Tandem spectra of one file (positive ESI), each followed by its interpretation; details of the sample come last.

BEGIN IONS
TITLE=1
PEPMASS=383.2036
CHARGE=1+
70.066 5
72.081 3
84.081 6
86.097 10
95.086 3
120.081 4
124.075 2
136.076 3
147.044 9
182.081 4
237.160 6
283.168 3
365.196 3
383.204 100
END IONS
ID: Fragments with one fitting formula: 120.081 C8H10N+, 95.086 C7H11+, 86.097 C5H12N+, 84.081 C5H10N+, 72.081 C4H10N+, 70.066 C4H8N+. tR 176 s.

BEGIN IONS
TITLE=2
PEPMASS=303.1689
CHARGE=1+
96.081 2
124.076 25 C7H10NO+
125.079 2
138.091 3
180.102 100 C10H14NO2+
181.105 11
303.169 3 C17H23N2O3+ precursor
END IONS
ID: Ion formula probably C17H23N2O3+. tR 178 s.

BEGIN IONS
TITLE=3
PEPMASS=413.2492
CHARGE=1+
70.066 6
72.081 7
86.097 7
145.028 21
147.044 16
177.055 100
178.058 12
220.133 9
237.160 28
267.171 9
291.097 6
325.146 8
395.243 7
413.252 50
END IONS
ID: Fragments with one fitting formula: 86.097 C5H12N+, 72.081 C4H10N+, 70.066 C4H8N+. tR 178 s.

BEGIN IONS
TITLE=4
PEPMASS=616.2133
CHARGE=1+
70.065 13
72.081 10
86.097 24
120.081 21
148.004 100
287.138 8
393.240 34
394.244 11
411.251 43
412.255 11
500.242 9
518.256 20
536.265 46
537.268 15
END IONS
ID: Fragments with one fitting formula: 120.081 C8H10N+, 86.097 C5H12N+, 72.081 C4H10N+, 70.065 C4H8N+. tR 178 s.

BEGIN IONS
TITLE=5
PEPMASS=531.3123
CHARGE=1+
70.065 24 C4H8N+
86.097 33 C5H12N+
110.071 24
126.022 69 C2H8NO3S+
208.064 29 C7H14NO4S+
227.143 23 C16H19O+
253.159 21
317.226 31
335.237 100
336.241 26
353.248 22
460.253 63 C26H38NO4S+ (loss of H9NO3)
478.263 98 C26H40NO5S+ (loss of 2 H2O + NH3)
479.265 27
END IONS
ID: Tentatively 7-oxo-taurodeoxycholate, CC(CCC(=O)NCCS(=O)(=O)O)C1CCC2C3C(=O)CC4CC(O)CCC4(C)C3CC(O)C12C or a related isomer (C26H43NO7S, [M+NH4]+). Class: Steroids and steroid derivatives. tR 179 s.
Ranked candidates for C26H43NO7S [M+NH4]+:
- 7-oxo-taurodeoxycholate, CC(CCC(=O)NCCS(=O)(=O)O)C1CCC2C3C(=O)CC4CC(O)CCC4(C)C3CC(O)C12C, p=0.39
- none of these, p=0.61

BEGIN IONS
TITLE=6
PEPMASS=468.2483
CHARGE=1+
70.066 6 C4H8N+
71.086 3
84.081 3
86.097 19 C5H12N+
95.060 4 C5H7N2+
110.071 70 C5H8N3+
111.075 3
156.077 100 C6H10N3O2+
157.081 6
285.160 11 C17H21N2O2+
343.166 14 C19H23N2O4+
344.173 69 C19H24N2O4+•
345.177 15
468.248 18 C26H34N3O5+ precursor
END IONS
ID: Ion formula probably C26H34N3O5+. May be an in-source fragment. tR 180 s.

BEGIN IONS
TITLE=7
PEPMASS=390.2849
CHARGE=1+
70.065 12
71.086 17 C5H11+
72.081 13
81.070 19 C6H9+
86.097 16
93.070 12 C7H9+
95.086 18 C7H11+
107.086 15 C8H11+
109.101 16 C8H13+
121.101 13 C9H13+
137.060 21 C8H9O2+
149.023 100 C8H5O3+
174.149 16 C9H20NO2+
291.195 15 C18H27O3+ (loss of C2H13NO3)
END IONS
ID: Ion formula probably C20H40NO6+. A better scan would help confirm this. tR 180 s.

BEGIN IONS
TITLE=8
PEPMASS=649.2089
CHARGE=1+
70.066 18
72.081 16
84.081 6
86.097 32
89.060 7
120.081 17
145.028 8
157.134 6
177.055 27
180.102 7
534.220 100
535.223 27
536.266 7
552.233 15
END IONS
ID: Fragments with one fitting formula: 157.134 C8H17N2O+, 120.081 C8H10N+, 89.060 C4H9O2+, 86.097 C5H12N+, 84.081 C5H10N+, 72.081 C4H10N+, 70.066 C4H8N+. tR 180 s.

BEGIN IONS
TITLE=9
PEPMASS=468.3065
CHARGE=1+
70.065 3
84.081 3
86.097 12 C5H12N+
95.060 4 C5H7N2+
110.071 71 C5H8N3+
111.075 4
156.077 100 C6H10N3O2+
157.081 6
271.144 3
285.159 14
343.166 13
344.173 84
345.177 18
468.307 41 C24H42N3O6+ precursor
END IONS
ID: Ion C24H42N3O6+, likely [M+H]+ of C24H41N3O6; structure open. Class: Carboxylic acids and derivatives. A better scan would help confirm this. tR 180 s.

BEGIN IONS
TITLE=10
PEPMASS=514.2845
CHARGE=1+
70.066 22 C4H8N+
72.081 23 C4H10N+
86.097 73 C5H12N+
120.081 31 C8H10N+
126.022 93 C2H8NO3S+
208.064 34 C7H14NO4S+
227.143 30 C16H19O+
235.148 22 C18H19+
317.226 35 C24H29+
335.237 100 C24H31O+
336.240 33
353.249 30 C24H33O2+
460.251 40 C26H38NO4S+ (loss of 3 H2O)
478.262 43 C26H40NO5S+ (loss of 2 H2O)
END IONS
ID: [M+H]+ of C26H43NO7S; best candidate, uncertain: 7-oxo-taurodeoxycholate, CC(CCC(=O)NCCS(=O)(=O)O)C1CCC2C3C(=O)CC4CC(O)CCC4(C)C3CC(O)C12C. Class: Steroids and steroid derivatives. tR 181 s.
Ranked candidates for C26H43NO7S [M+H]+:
- 7-oxo-taurodeoxycholate, CC(CCC(=O)NCCS(=O)(=O)O)C1CCC2C3C(=O)CC4CC(O)CCC4(C)C3CC(O)C12C, p=0.53
- none of these, p=0.47

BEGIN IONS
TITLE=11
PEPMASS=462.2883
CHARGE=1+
56.050 12 C3H6N+
70.065 8 C4H8N+
81.070 6 C6H9+
86.097 21 C5H12N+
102.055 8 C4H8NO2+
104.053 46 C4H10NS+
120.081 14 C8H10N+
126.022 18 C2H8NO3S+
133.032 42 C5H9O2S+
150.058 100 C5H12NO2S+
159.117 6 C12H15+
185.131 6
199.149 6 C15H19+
337.252 7
END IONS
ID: Ion formula probably C23H44NO6S+. A better scan would help confirm this. tR 181 s.

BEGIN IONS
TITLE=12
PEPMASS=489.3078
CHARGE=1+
70.066 16 C4H8N+
72.081 16 C4H10N+
86.097 62 C5H12N+
116.071 13 C5H10NO2+
120.081 15 C8H10N+
145.028 17 C9H5O2+
177.055 100 C10H9O3+
178.058 14
180.102 14 C10H14NO2+
217.137 19
245.132 11 C19H17+
250.144 12 C14H20NO3+
267.170 40 C14H23N2O3+
443.220 12
END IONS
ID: Ion C26H41N4O5+, likely [M+H]+ of C26H40N4O5; structure open. A better scan would help confirm this. tR 182 s.

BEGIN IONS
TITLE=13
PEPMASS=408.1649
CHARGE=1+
70.066 4
72.081 4
81.070 5 C6H9+
86.096 6
100.076 4
133.101 4
271.096 7 C16H15O4+
281.081 8 C17H13O4+
313.106 57 C18H17O5+ (loss of C2H9NO3)
314.110 11
355.118 100 C20H19O6+ (loss of 2 H2O + NH3)
356.122 22
373.130 15 C20H21O7+ (loss of H2O + NH3)
374.131 4
END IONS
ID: Ion C20H26NO8+, likely [M+NH4]+ of C20H22O8; structure open. tR 182 s.
Ranked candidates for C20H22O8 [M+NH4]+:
- COc1cc(CCC(=O)O)cc(-c2cc(CCC(=O)O)cc(OC)c2O)c1O, p=0.43
- COc1ccc(-c2c(C(=O)O)cc(OC)c(OC)c2OC)c(CCC(=O)O)c1, p=0.05
- none of these, p=0.52

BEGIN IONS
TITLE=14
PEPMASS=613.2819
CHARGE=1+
126.022 43 C2H8NO3S+
199.148 8 C15H19+
208.064 15 C7H14NO4S+
209.132 16
213.164 8 C16H21+
227.143 15 C16H19O+
319.242 22
337.252 48
338.255 14
462.267 100 C22H40NO9+
463.270 33
480.277 31
481.281 10
498.288 19
END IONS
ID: Tentatively 3-Sulfocholyltaurine, CC(CCC(=O)NCCS(=O)(=O)O)C1CCC2C3C(O)CC4CC(OS(=O)(=O)O)CCC4(C)C3CC(O)C12C or a related isomer (C26H45NO10S2, [M+NH4]+). Class: Steroids and steroid derivatives. tR 183 s.
Ranked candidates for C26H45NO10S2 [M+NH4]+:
- 3-Sulfocholyltaurine, CC(CCC(=O)NCCS(=O)(=O)O)C1CCC2C3C(O)CC4CC(OS(=O)(=O)O)CCC4(C)C3CC(O)C12C, p=0.28
- CC(CCC(=O)NCCS(=O)(=O)O)C1CCC2C3C(OS(=O)(=O)O)CC4CC(O)CCC4(C)C3CC(O)C12C, p=0.14
- CC(CCC(=O)NCCS(=O)(=O)O)C1CCC2C3C(O)CC4CC(O)CCC4(C)C3CC(OS(=O)(=O)O)C12C (in silico), p=0.03
- none of these, p=0.55

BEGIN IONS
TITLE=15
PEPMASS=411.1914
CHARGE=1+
72.081 5 C4H10N+
89.107 6 C4H13N2+
145.028 21 C9H5O2+
147.044 39 C9H7O2+ coumaroyl acylium
148.047 3
177.055 100 C10H9O3+ feruloyl acylium
178.058 12
218.118 7 C13H16NO2+ (*CCCCNC(=O)C=Cc1ccc(O)cc1)
235.061 3
235.144 31 C13H19N2O2+ (*NCCCCNC(=O)C=Cc1ccc(O)cc1)
236.148 4
248.128 4 C14H18NO3+ (*CCCCNC(=O)C=Cc1ccc(O)c(OC)c1)
265.154 23 C14H21N2O3+
266.158 4
END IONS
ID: [M+H]+ of C23H26N2O5, probably COc1cc(C=CC(=O)NCCCCNC(=O)C=Cc2ccc(O)cc2)ccc1O. Class: Cinnamic acids and derivatives. tR 183 s.
Ranked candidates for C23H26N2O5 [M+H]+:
- COc1cc(C=CC(=O)NCCCCNC(=O)C=Cc2ccc(O)cc2)ccc1O, p=0.71
- Coumaroyl feruloylputrescine, COc1cc(C=CC(=O)N(CCCCN)C(=O)C=Cc2ccc(O)cc2)ccc1O, p=0.04
- none of these, p=0.25

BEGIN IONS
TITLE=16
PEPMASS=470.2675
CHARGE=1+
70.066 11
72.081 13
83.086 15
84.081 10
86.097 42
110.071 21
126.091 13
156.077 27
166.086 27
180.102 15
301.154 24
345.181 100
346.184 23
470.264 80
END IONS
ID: Fragments with one fitting formula: 86.097 C5H12N+, 84.081 C5H10N+, 83.086 C6H11+, 72.081 C4H10N+, 70.066 C4H8N+. tR 184 s.

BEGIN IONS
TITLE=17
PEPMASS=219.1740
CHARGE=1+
81.070 1 C6H9+
107.049 1 C7H7O+
121.065 1 C8H9O+ (loss of C7H14)
121.101 1 C9H13+ (loss of C6H10O)
131.085 1 C10H11+ (loss of C5H12O)
172.942 1
173.133 1 C13H17+ (loss of C2H6O)
174.068 1
183.073 2
190.954 1
201.127 1
203.143 17 C14H19O+ (loss of CH4)
204.147 3
219.175 100 C15H23O+ precursor
END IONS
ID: Ion formula probably C15H23O+. tR 184 s.
Ranked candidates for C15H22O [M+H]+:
- 3,5-Di-tert-butylbenzaldehyde, CC(C)(C)c1cc(C=O)cc(C(C)(C)C)c1, p=0.38
- none of these, p=0.62

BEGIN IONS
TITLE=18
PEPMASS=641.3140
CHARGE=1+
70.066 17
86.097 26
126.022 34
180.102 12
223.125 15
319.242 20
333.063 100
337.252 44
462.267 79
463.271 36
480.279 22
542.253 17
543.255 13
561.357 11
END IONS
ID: Losses from the precursor: SO3 to 561.357. Fragments with one fitting formula: 86.097 C5H12N+, 70.066 C4H8N+. tR 185 s.

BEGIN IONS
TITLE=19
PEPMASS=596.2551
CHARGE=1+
126.022 86 C2H8NO3S+
159.117 14 C12H15+
199.148 17 C15H19+
208.064 25 C7H14NO4S+
209.133 29 C16H17+
213.164 14 C16H21+
227.143 25 C16H19O+
227.179 13 C17H23+
319.242 35 C24H31+
320.245 10
337.252 68 C24H33O+
338.256 19
462.267 100 C22H40NO9+
463.271 34
END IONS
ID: Tentatively 3-Sulfocholyltaurine, CC(CCC(=O)NCCS(=O)(=O)O)C1CCC2C3C(O)CC4CC(OS(=O)(=O)O)CCC4(C)C3CC(O)C12C or a related isomer (C26H45NO10S2, [M+H]+). Class: Steroids and steroid derivatives. tR 185 s.
Ranked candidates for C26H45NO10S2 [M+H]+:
- 3-Sulfocholyltaurine, CC(CCC(=O)NCCS(=O)(=O)O)C1CCC2C3C(O)CC4CC(OS(=O)(=O)O)CCC4(C)C3CC(O)C12C, p=0.40
- CC(CCC(=O)NCCS(=O)(=O)O)C1CCC2C3C(OS(=O)(=O)O)CC4CC(O)CCC4(C)C3CC(O)C12C, p=0.13
- CC(CCC(=O)NCCS(=O)(=O)O)C1CCC2C3C(OS(=O)(=O)O)C(O)C4CC(O)CCC4(C)C3CCC12C, p=0.06
- none of these, p=0.41

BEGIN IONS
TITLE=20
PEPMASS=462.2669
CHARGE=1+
107.086 12 C8H11+
126.022 100 C2H8NO3S+
159.117 17 C12H15+
185.133 13 C14H17+
199.148 19 C15H19+
208.064 27 C7H14NO4S+
209.133 33 C16H17+
213.164 16 C16H21+
227.143 28 C16H19O+
227.179 15 C17H23+
319.242 35 C24H31+
337.252 65 C24H33O+
338.256 20
462.267 63 C26H40NO4S+ precursor
END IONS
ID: Ion formula probably C26H40NO4S+. tR 185 s.

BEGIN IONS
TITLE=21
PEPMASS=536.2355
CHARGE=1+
70.066 13 C4H8N+
72.081 6 C4H10N+
86.097 19 C5H12N+
120.081 6 C8H10N+
126.022 15 C2H8NO3S+
128.018 17
148.004 8
337.253 7
339.260 5
464.268 23
482.282 13
500.216 9 C21H34N5O7S+ (loss of 2 H2O)
518.224 9
536.235 100 C21H38N5O9S+ precursor
END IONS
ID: Ion formula probably C21H38N5O9S+. This spectrum alone may not be enough to confirm it. tR 188 s.

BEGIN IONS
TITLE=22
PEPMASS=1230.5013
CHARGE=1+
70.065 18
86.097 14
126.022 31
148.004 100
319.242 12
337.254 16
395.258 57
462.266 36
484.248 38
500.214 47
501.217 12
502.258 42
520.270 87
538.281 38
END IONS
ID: Fragments with one fitting formula: 86.097 C5H12N+, 70.065 C4H8N+. tR 188 s.

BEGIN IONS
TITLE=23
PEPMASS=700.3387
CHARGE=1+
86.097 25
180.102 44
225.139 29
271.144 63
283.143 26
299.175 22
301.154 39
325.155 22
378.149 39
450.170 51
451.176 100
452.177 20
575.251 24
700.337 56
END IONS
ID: Fragments with one fitting formula: 86.097 C5H12N+. tR 189 s.

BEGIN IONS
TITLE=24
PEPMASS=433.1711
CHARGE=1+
70.065 3 C4H8N+
74.097 3 C4H12N+
81.070 4 C6H9+
84.081 4 C5H10N+
86.097 26 C5H12N+
95.085 5 C7H11+
99.081 3 C6H11O+
107.085 4 C8H11+
109.101 4 C8H13+
124.039 9 C6H6NO2+
132.102 6 C6H14NO2+
180.102 3 C10H14NO2+
335.221 4
433.173 100 C23H26N2NaO5+ precursor
END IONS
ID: Ion formula probably C23H26N2NaO5+. Another ion of the same compound would help confirm this. tR 190 s.

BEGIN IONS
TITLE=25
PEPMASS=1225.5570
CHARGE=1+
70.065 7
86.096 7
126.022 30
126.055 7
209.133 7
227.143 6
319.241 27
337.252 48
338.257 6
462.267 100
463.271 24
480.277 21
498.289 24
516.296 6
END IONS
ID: Fragments with one fitting formula: 86.096 C5H12N+, 70.065 C4H8N+. tR 190 s.

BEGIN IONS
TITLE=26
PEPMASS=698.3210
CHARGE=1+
70.066 8 C4H8N+
86.097 13 C5H12N+
180.102 13 C10H14NO2+
225.139 7
283.144 20
284.151 10
301.154 19
325.154 12
408.159 9 C19H26N3O5S+
450.169 100 C21H28N3O6S+
451.173 26
573.237 11 C28H37N4O7S+
574.245 8
698.321 17 C35H48N5O8S+ precursor
END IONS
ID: Ion C35H48N5O8S+, likely [M+H]+ of C35H47N5O8S; structure open. Class: Tetrapyrroles and derivatives. tR 191 s.

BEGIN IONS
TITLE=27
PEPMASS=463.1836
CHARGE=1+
107.086 2 C8H11+
126.022 17
159.117 4 C12H15+
185.132 2 C14H17+
199.148 3 C15H19+
208.064 4 C13H8N2O+•
209.133 6 C16H17+
213.164 3 C16H21+
227.144 5 C16H19O+
227.179 3 C17H23+
319.242 6
337.252 10
338.256 3
463.184 100 C24H28N2NaO6+ precursor
END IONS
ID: [M+Na]+ of C24H28N2O6; best candidate, uncertain: Diferuloyl putrescine, COc1cc(C=CC(=O)NCCCCNC(=O)C=Cc2ccc(O)c(OC)c2)ccc1O. A better scan would help confirm this. tR 192 s.
Ranked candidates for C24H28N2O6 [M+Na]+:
- Diferuloyl putrescine, COc1cc(C=CC(=O)NCCCCNC(=O)C=Cc2ccc(O)c(OC)c2)ccc1O, p=0.61
- COc1ccc(C=CC(=O)NCCCCNC(=O)C=Cc2ccc(OC)c(O)c2)cc1O, p=0.04
- none of these, p=0.35

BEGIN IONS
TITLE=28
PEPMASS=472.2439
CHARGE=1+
124.076 5 C7H10NO+
168.066 6 C8H10NO3+
180.102 100 C10H14NO2+
181.105 10
303.170 22 C17H23N2O3+
304.173 5
347.160 31 C18H23N2O5+
348.164 7
472.244 3 C25H34N3O6+ precursor
END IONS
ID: Ion formula probably C25H34N3O6+. Another ion of the same compound would help confirm this. tR 193 s.

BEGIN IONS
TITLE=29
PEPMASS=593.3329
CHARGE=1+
271.144 3
285.159 6 C17H21N2O2+
343.165 42 C19H23N2O4+
344.172 100 C19H24N2O4+•
345.176 21
468.249 12 C26H34N3O5+
469.255 7
593.333 19 C33H45N4O6+ precursor
END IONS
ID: Ion C33H45N4O6+, likely [M+H]+ of C33H44N4O6; structure open. Class: Tetrapyrroles and derivatives. tR 193 s.
Ranked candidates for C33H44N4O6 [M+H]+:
- CCC1=C(C)C(Cc2[nH]c(C=C3N=C(CC4NC(=O)C(C)C4CC)C(C)=C3CCC(=O)O)c(CCC(=O)O)c2C)NC1=O (in silico), p=0.16
- none of these, p=0.84

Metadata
Sample origin: Mus musculus
Instrument: Q Exactive
Preparation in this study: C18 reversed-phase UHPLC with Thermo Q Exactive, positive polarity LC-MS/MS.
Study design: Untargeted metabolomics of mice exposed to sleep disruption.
Sample: method: C18 reversed-phase UHPLC, positive mode, Q Exactive; treatment: sleep disruption (group not specified); strain: C57BL/6N
Title: ONR MouseStudy
Repository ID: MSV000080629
